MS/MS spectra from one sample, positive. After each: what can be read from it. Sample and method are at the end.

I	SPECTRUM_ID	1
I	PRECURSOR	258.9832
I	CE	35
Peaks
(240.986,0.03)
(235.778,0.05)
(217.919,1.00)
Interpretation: Reads as inorganic or metal-containing ion. RT = 105.2 min

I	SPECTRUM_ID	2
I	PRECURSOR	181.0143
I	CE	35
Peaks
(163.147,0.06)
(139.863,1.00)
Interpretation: Reads as inorganic or metal-containing ion. RT = 105.1 min

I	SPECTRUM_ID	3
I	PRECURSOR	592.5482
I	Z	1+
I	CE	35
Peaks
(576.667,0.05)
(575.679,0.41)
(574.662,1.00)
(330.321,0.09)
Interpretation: Reads as inorganic or metal-containing ion. RT = 101.1 min

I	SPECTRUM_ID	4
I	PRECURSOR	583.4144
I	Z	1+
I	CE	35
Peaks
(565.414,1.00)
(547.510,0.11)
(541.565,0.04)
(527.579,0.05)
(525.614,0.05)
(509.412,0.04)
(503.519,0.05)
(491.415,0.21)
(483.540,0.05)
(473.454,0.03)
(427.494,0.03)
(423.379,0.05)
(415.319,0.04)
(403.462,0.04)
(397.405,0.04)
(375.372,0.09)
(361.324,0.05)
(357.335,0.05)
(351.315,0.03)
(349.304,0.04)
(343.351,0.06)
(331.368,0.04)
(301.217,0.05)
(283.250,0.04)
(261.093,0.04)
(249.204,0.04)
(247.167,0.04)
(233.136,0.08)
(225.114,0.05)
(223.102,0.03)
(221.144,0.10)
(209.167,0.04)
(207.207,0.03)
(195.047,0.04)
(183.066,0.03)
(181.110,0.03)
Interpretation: Ion formula probably C40H55O3+. Another ion of the same compound would help confirm this. Much of the strong signal is not assigned to this ion. RT = 94.0 min

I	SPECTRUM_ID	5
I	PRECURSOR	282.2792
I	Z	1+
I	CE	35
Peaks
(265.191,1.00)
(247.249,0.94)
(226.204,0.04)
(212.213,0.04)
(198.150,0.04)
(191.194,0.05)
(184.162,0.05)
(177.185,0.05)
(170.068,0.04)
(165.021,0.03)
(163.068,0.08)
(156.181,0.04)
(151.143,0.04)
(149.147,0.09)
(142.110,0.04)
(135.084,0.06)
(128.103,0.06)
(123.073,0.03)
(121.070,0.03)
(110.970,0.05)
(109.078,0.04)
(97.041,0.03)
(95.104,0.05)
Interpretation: Ion formula probably C18H36NO+. Much of the strong signal is not assigned to this ion. RT = 104.9 min

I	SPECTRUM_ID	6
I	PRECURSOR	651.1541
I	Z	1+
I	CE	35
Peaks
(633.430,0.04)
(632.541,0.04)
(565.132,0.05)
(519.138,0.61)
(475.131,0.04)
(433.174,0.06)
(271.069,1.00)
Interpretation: Ranked ion formulas (unconfirmed): C23H32N4O16P+, score 0.15. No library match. RT = 98.1 min

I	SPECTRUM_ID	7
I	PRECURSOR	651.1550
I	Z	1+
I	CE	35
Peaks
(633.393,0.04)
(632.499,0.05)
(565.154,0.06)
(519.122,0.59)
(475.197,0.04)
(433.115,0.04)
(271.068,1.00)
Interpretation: Ranked ion formulas (unconfirmed): C37H26F3N2O4S+, score 0.35. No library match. RT = 98.5 min

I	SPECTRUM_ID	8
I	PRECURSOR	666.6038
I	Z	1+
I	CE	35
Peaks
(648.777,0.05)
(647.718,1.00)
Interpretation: Reads as inorganic or metal-containing ion. RT = 102.7 min

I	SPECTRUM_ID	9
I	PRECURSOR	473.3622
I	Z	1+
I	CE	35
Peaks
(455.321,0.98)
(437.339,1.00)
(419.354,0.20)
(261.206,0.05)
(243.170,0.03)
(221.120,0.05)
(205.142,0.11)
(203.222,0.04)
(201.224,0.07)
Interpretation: Ion formula probably C30H49O4+. RT = 97.1 min

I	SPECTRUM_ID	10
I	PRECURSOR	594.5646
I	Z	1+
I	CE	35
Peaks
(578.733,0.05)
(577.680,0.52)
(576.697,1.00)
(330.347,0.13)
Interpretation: Reads as inorganic or metal-containing ion. A better scan would help confirm this. RT = 104.9 min

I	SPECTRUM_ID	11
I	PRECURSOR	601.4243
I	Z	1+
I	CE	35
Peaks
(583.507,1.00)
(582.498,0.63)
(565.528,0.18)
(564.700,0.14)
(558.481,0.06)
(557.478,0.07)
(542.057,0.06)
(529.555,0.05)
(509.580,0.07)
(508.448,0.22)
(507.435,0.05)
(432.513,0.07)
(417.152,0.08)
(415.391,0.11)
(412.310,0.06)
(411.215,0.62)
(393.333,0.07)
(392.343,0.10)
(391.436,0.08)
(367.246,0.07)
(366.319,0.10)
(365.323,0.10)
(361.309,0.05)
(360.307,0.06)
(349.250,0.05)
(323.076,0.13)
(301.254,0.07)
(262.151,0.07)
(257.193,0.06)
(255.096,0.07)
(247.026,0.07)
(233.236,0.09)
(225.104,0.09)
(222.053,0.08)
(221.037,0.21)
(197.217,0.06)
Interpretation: Ion formula probably C40H57O4+. A better scan would help confirm this. Much of the strong signal is not assigned to this ion. RT = 94.0 min

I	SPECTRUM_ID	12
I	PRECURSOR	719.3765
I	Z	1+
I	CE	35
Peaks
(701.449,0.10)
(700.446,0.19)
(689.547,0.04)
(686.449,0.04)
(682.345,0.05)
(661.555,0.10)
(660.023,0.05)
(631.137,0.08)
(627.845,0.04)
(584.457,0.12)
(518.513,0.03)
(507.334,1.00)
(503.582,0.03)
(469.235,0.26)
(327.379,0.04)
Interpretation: Ranked ion formulas (unconfirmed): C35H60O13P+, score 0.20. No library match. RT = 94.8 min

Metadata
Listed for the study as a whole: Petroselinum crispum, blank sample
MS platform: LTQ-FT (Thermo Fisher Scientific)
Sample: tissue: shoot; organism: Petroselinum crispum; treatment: cultivation shelf grown; cultivar: Paramount
Study: LC-MS analysis of parsley
